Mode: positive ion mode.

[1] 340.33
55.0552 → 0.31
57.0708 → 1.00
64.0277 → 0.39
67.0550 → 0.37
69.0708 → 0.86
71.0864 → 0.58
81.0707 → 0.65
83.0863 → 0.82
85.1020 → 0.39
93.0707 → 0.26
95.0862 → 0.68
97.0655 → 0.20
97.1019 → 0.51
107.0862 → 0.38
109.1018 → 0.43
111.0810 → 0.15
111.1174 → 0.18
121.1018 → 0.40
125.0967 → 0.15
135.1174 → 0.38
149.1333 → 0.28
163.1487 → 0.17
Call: Small ions: 125.0967 C8H13O+, 111.1174 C8H15+, 111.0810 C7H11O+, 109.1018 C8H13+, 107.0862 C8H11+, 97.1019 C7H13+, 97.0655 C6H9O+, 95.0862 C7H11+. No confident formula. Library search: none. RT = 455 s

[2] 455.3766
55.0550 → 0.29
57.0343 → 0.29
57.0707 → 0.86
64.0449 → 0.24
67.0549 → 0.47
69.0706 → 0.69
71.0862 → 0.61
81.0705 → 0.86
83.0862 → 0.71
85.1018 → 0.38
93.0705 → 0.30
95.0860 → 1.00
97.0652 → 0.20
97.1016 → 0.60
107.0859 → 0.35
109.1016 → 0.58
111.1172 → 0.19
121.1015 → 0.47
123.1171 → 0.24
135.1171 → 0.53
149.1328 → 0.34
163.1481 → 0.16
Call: Small ions: 163.1481 C12H19+, 149.1328 C11H17+, 123.1171 C9H15+, 111.1172 C8H15+, 109.1016 C8H13+, 107.0859 C8H11+, 97.1016 C7H13+, 97.0652 C6H9O+, 95.0860 C7H11+, 93.0705 C7H9+, 85.1018 C6H13+, 83.0862 C6H11+, 81.0705 C6H9+, 71.0862 C5H11+, 69.0706 C5H9+, 67.0549 C5H7+. No confident formula. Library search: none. RT = 457 s

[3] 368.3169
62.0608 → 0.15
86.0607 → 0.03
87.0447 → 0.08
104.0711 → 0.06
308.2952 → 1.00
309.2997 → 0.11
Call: Small ions: 104.0711 C4H10NO2+, 87.0447 C4H7O2+. No confident formula. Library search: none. RT = 452 s

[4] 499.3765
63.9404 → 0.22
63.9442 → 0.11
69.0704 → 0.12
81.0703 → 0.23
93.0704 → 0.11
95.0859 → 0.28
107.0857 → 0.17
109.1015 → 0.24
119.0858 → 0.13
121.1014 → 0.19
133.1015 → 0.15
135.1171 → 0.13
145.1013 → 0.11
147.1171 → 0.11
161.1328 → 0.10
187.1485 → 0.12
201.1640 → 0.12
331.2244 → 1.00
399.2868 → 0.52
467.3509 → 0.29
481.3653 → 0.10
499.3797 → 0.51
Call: Small ions: 161.1328 C12H17+, 147.1171 C11H15+, 145.1013 C11H13+, 133.1015 C10H13+, 119.0858 C9H11+, 109.1015 C8H13+, 107.0857 C8H11+, 95.0859 C7H11+, 93.0704 C7H9+, 81.0703 C6H9+, 69.0704 C5H9+. No confident formula. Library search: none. RT = 449 s

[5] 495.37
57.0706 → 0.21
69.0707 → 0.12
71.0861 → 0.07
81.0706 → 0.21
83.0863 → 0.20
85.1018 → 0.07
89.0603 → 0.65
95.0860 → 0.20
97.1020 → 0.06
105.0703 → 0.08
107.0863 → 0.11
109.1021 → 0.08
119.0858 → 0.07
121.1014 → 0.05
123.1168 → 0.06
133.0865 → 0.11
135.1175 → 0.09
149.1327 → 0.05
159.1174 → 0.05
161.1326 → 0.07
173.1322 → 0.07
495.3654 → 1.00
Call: Small ions: 173.1322 C13H17+, 161.1326 C12H17+, 159.1174 C12H15+, 149.1327 C11H17+, 133.0865 C6H13O3+, 123.1168 C9H15+, 119.0858 C9H11+, 107.0863 C8H11+, 105.0703 C8H9+, 97.1020 C7H13+, 95.0860 C7H11+, 89.0603 C4H9O2+, 85.1018 C6H13+, 83.0863 C6H11+, 81.0706 C6H9+, 71.0861 C5H11+. No confident formula. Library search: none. RT = 458 s

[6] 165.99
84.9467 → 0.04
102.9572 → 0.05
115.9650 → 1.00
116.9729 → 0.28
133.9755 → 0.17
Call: Likely inorganic or metal-containing ion. RT = 455 s

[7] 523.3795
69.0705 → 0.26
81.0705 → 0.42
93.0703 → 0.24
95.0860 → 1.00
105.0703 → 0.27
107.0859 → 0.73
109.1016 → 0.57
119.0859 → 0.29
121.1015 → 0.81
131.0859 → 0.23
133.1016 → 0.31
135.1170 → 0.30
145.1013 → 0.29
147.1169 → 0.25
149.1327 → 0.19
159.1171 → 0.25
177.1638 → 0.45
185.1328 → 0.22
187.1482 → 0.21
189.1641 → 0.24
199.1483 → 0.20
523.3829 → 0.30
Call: Small ions: 159.1171 C12H15+, 149.1327 C11H17+, 147.1169 C11H15+, 145.1013 C11H13+, 133.1016 C10H13+, 131.0859 C10H11+, 119.0859 C9H11+, 109.1016 C8H13+, 107.0859 C8H11+, 105.0703 C8H9+, 95.0860 C7H11+, 93.0703 C7H9+, 81.0705 C6H9+, 69.0705 C5H9+. No confident formula. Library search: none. RT = 458 s

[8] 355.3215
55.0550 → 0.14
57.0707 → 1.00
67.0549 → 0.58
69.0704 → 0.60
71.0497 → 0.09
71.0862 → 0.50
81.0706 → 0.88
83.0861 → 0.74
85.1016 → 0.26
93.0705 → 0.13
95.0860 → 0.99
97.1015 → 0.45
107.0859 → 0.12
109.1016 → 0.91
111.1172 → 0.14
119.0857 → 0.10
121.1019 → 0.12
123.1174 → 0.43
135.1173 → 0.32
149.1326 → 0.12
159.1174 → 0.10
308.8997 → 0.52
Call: Small ions: 149.1326 C11H17+, 123.1174 C9H15+, 119.0857 C9H11+, 111.1172 C8H15+, 109.1016 C8H13+, 107.0859 C8H11+, 97.1015 C7H13+, 95.0860 C7H11+, 93.0705 C7H9+, 85.1016 C6H13+, 83.0861 C6H11+, 81.0706 C6H9+, 71.0862 C5H11+, 71.0497 C4H7O+, 69.0704 C5H9+, 67.0549 C5H7+. No confident formula. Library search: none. RT = 459 s

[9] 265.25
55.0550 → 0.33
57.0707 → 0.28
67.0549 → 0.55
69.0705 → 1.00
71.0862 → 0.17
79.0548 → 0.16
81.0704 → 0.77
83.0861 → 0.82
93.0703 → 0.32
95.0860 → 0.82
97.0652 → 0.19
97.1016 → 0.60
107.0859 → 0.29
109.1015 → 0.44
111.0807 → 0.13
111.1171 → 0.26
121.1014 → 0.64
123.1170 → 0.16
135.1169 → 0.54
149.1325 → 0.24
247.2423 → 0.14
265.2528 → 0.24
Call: Small ions: 71.0862 C5H11+. No confident formula. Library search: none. RT = 450 s

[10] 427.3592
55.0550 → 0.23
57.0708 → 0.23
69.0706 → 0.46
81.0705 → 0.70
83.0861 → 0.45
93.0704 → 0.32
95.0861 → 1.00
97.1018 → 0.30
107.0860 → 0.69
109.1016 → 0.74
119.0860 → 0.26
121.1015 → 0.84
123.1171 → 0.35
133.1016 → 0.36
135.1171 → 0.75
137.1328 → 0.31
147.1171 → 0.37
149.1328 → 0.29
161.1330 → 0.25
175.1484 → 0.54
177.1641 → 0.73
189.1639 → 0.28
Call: Small ions: 161.1330 C12H17+, 149.1328 C11H17+, 147.1171 C11H15+, 137.1328 C10H17+, 133.1016 C10H13+, 123.1171 C9H15+, 119.0860 C9H11+, 109.1016 C8H13+, 107.0860 C8H11+, 97.1018 C7H13+, 95.0861 C7H11+, 93.0704 C7H9+, 83.0861 C6H11+, 81.0705 C6H9+, 69.0706 C5H9+. No confident formula. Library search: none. RT = 452 s

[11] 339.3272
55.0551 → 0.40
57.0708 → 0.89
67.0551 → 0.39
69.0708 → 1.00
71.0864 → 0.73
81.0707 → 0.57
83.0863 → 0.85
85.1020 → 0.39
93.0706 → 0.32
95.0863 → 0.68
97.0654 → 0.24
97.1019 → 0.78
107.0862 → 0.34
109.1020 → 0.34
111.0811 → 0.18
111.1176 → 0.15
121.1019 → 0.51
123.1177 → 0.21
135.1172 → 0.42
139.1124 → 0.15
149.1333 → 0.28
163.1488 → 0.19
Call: Small ions: 139.1124 C9H15O+, 111.1176 C8H15+, 111.0811 C7H11O+, 107.0862 C8H11+, 97.1019 C7H13+, 97.0654 C6H9O+, 95.0863 C7H11+, 93.0706 C7H9+. No confident formula. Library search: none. RT = 454 s

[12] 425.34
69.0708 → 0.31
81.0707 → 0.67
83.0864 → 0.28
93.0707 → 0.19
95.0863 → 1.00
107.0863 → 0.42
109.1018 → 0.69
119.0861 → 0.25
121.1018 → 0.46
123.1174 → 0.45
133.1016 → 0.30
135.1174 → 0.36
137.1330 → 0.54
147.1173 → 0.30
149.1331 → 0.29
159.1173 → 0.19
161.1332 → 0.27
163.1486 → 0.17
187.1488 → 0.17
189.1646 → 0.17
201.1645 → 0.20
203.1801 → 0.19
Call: Small ions: 163.1486 C12H19+, 161.1332 C12H17+, 159.1173 C12H15+, 149.1331 C11H17+, 147.1173 C11H15+, 137.1330 C10H17+, 133.1016 C10H13+, 123.1174 C9H15+, 119.0861 C9H11+, 109.1018 C8H13+, 107.0863 C8H11+, 95.0863 C7H11+. No confident formula. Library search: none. RT = 453 s

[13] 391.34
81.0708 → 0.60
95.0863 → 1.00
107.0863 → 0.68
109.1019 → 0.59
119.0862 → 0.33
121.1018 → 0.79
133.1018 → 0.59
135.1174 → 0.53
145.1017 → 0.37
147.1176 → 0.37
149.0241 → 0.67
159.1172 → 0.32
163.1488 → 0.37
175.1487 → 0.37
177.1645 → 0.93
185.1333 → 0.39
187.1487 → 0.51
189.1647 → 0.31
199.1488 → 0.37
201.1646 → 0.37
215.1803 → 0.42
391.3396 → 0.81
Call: Small ions: 163.1488 C12H19+, 159.1172 C12H15+, 147.1176 C11H15+, 145.1017 C11H13+, 133.1018 C10H13+, 119.0862 C9H11+, 109.1019 C8H13+, 107.0863 C8H11+, 95.0863 C7H11+. No confident formula. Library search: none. RT = 453 s

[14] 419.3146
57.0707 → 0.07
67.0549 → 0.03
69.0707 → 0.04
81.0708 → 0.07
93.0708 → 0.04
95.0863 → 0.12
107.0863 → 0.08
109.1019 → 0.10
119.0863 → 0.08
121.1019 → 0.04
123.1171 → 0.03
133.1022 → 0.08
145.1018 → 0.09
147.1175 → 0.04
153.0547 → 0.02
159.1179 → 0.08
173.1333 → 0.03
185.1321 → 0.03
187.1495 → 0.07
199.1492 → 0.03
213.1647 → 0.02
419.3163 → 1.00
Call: Small ions: 173.1333 C13H17+, 153.0547 C8H9O3+, 147.1175 C11H15+, 145.1018 C11H13+, 123.1171 C9H15+, 109.1019 C8H13+, 107.0863 C8H11+, 95.0863 C7H11+, 67.0549 C5H7+. No confident formula. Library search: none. RT = 456 s

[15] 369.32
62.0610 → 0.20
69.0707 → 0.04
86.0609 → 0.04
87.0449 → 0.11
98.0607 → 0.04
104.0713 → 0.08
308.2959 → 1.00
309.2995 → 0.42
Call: Ion C22H42NO3+, likely [M+H]+ of C22H41NO3; structure open. What was isolated is the M+1 isotope of that ion. RT = 453 s

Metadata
Organism or sample type: Euphorbiaceae
Acquired on: Q-Exactive Plus
Preparation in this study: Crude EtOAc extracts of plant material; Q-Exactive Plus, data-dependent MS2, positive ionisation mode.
Extract: ethyl acetate
Method: Q-Exactive Plus, ddMS2, positive mode
Material: plant crude extract
Setting: New Caledonia
Title: New Caledonian Euphorbiaceae part1
Tags: euphorbiaceae, new-caledonia
MassIVE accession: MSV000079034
